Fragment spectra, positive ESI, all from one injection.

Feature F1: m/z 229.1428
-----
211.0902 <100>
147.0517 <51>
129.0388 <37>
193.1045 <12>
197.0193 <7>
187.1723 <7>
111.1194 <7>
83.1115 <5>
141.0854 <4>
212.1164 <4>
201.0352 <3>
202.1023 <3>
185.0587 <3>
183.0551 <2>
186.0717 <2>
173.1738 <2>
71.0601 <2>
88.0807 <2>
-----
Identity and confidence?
Tentative composition C12H21O4+. This scan alone may not settle the call. Much of the strong signal is not assigned to this ion. Retention 10.3 min.

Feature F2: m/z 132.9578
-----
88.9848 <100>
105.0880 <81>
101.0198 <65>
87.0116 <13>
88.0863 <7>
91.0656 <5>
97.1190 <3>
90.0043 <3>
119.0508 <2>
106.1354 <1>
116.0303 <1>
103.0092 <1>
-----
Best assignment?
Likely inorganic or metal-containing ion. This scan alone may not settle the call. (p = 0.78). Retention 10.4 min.

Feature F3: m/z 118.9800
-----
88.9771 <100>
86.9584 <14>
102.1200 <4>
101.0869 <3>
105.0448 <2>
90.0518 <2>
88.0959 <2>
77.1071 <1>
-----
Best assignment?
Likely inorganic or metal-containing ion. This scan alone may not settle the call. (p = 0.78). Retention 10.3 min.

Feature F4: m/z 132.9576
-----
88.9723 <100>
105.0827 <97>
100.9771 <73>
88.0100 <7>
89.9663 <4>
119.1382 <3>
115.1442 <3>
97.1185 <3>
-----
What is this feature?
Likely inorganic or metal-containing ion. This scan alone may not settle the call. (p = 0.68). Retention 10.4 min.

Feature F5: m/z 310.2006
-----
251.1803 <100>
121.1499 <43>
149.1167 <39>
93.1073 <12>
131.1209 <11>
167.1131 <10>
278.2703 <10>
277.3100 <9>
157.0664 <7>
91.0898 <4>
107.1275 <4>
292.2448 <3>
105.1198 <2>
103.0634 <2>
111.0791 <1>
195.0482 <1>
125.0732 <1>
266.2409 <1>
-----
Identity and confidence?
Tentative composition C15H29NNaO4+. Another ion of the same compound would help confirm this. Much of the strong signal is not assigned to this ion. Retention 10.3 min.

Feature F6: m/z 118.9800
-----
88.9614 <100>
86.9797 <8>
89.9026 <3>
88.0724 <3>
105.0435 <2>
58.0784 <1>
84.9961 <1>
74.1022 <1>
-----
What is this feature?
Likely inorganic or metal-containing ion. (p = 0.65). Retention 10.4 min.

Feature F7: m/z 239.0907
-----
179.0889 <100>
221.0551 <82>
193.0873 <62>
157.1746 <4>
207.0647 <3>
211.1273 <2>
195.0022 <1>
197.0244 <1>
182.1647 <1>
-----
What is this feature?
Tentative composition C12H15O5+. This scan alone may not settle the call. Much of the strong signal is not assigned to this ion. Retention 10.3 min.

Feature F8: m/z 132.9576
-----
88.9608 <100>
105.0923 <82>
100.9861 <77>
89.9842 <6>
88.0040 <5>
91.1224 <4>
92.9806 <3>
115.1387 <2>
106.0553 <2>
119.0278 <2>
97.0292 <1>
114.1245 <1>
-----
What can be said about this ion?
Likely inorganic or metal-containing ion. (p = 0.80). Retention 10.4 min.

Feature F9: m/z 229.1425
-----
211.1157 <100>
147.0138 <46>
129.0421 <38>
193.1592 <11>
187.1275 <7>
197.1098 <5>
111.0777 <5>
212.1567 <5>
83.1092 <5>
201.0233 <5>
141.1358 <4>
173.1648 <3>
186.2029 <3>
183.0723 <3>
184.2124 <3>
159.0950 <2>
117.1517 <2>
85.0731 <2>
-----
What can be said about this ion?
Composition C12H21O4+; not identified further. This scan alone may not settle the call. Much of the strong signal is not assigned to this ion. Retention 10.4 min.

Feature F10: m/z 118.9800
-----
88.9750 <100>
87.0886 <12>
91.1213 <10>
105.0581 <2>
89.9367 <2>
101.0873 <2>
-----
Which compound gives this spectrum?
Likely inorganic or metal-containing ion. This scan alone may not settle the call. (p = 0.78). Retention 10.4 min.

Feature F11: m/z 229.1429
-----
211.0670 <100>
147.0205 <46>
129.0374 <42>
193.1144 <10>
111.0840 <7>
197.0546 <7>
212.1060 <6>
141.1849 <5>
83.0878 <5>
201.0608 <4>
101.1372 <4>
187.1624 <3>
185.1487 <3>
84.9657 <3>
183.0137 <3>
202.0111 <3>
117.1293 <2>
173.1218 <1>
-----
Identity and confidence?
Composition C12H21O4+; not identified further. This scan alone may not settle the call. Much of the strong signal is not assigned to this ion. Retention 10.4 min.

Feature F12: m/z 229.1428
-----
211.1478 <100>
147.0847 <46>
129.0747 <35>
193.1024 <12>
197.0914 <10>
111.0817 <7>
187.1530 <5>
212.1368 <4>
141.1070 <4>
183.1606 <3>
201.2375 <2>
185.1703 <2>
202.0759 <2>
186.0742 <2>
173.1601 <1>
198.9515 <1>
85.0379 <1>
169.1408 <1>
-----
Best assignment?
Tentative composition C12H21O4+. This scan alone may not settle the call. Much of the strong signal is not assigned to this ion. Retention 10.3 min.

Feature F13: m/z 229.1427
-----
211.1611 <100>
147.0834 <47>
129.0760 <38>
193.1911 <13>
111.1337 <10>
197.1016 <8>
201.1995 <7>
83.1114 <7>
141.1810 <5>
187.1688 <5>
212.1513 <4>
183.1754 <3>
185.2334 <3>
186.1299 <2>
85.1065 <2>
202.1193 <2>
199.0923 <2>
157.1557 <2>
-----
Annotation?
Composition C12H21O4+; not identified further. This scan alone may not settle the call. Much of the strong signal is not assigned to this ion. Retention 10.4 min.

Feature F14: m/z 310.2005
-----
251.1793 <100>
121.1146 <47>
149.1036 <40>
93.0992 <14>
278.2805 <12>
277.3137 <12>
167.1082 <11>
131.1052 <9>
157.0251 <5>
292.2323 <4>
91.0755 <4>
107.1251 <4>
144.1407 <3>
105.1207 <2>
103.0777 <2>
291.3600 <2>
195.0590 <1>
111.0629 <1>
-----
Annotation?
Tentative composition C15H29NNaO4+. Another ion of the same compound would help confirm this. Much of the strong signal is not assigned to this ion. Retention 10.4 min.

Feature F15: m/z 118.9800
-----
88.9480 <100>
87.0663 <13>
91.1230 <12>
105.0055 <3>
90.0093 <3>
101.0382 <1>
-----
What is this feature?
Likely inorganic or metal-containing ion. This scan alone may not settle the call. (p = 0.78). Retention 10.3 min.

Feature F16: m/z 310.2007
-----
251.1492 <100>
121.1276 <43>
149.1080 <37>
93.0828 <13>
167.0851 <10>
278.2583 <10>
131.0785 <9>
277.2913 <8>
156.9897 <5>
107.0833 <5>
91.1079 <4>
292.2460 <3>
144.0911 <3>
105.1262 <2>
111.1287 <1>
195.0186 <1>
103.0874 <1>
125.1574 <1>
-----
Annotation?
Tentative composition C15H29NNaO4+. Another ion of the same compound would help confirm this. Retention 10.4 min.

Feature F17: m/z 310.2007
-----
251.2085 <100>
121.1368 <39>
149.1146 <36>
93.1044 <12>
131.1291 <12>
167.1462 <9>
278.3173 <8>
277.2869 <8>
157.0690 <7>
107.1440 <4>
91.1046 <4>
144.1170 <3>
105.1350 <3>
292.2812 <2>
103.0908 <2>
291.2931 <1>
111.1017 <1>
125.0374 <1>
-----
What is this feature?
Tentative composition C15H29NNaO4+. Another ion of the same compound would help confirm this. Retention 10.3 min.

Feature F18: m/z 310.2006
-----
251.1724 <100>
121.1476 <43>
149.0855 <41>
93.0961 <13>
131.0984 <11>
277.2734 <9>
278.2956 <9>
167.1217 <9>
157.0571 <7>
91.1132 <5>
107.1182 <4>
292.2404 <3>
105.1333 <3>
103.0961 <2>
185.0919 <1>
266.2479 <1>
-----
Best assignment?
Composition C15H29NNaO4+; not identified further. Another ion of the same compound would help confirm this. Much of the strong signal is not assigned to this ion. Retention 10.3 min.

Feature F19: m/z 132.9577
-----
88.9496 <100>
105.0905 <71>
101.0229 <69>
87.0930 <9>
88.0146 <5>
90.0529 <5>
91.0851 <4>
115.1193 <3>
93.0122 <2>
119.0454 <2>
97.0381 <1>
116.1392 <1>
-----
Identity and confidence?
Likely inorganic or metal-containing ion. This scan alone may not settle the call. (p = 0.78). Retention 10.3 min.

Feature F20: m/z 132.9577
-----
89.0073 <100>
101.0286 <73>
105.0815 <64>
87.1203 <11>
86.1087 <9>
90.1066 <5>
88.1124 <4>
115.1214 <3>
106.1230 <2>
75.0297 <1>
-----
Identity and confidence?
Likely inorganic or metal-containing ion. This scan alone may not settle the call. (p = 0.78). Retention 10.3 min.

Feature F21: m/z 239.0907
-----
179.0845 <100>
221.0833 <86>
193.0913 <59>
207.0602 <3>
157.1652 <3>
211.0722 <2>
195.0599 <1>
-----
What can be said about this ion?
Tentative composition C12H15O5+. Much of the strong signal is not assigned to this ion. Retention 10.3 min.

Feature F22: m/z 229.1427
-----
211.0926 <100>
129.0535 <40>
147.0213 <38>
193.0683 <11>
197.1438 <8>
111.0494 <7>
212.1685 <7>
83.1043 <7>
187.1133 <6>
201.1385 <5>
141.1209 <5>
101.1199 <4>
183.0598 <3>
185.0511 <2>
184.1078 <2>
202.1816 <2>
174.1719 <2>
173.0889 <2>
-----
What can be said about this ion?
Tentative composition C12H21O4+. This scan alone may not settle the call. Much of the strong signal is not assigned to this ion. Retention 10.4 min.

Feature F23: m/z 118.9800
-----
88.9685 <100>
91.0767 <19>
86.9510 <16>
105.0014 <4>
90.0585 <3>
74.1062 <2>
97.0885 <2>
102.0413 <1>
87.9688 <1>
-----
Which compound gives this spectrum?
Likely inorganic or metal-containing ion. This scan alone may not settle the call. (p = 0.78). Retention 10.4 min.

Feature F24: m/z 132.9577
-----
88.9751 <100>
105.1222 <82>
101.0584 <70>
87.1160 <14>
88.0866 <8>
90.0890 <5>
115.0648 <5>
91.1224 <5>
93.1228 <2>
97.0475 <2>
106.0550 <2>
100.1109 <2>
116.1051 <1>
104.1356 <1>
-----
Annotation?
Likely inorganic or metal-containing ion. This scan alone may not settle the call. (p = 0.78). Retention 10.4 min.

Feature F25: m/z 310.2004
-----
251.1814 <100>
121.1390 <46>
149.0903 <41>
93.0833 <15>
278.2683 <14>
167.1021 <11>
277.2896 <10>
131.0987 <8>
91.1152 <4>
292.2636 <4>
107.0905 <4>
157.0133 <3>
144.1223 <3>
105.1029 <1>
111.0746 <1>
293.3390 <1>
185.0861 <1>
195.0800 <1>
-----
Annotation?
Tentative composition C15H29NNaO4+. Another ion of the same compound would help confirm this. Much of the strong signal is not assigned to this ion. Retention 10.4 min.

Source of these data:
Organism: Homo sapiens
Mass spectrometer: LTQ Orbitrap Velos (Thermo Scientific)
Sample: material: maternal plasma
Study: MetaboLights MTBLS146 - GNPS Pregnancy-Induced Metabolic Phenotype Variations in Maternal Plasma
